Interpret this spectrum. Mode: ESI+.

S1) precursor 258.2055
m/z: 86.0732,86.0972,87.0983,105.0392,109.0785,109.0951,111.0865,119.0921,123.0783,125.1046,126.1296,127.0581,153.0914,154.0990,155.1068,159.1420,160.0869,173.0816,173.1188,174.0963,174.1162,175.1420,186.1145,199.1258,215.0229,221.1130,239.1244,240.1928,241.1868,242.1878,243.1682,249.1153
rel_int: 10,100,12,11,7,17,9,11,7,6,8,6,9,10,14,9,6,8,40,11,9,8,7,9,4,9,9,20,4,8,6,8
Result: Ranked ion formulas (unconfirmed): C14H28NO3+ 0.73. The first would be C14H27NO3 as [M+H]+. If C14H28NO3+: fragments: 186.1145 C9H16NO3+, 173.1188 C9H17O3+, 155.1068 C9H15O2+, 126.1296 C8H16N+, 86.0972 C5H12N+. It comes off at 314 s.

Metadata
Source given for the study: environmental samples
MS platform: maXis
Study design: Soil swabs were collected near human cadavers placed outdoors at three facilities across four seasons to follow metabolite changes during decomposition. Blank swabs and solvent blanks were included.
Run details: setting: semi-arid steppe facility; method: reverse phase C18, positive ESI, maXis II; treatment: cadaver decomposition; material: soil swab near human cadaver
Dataset: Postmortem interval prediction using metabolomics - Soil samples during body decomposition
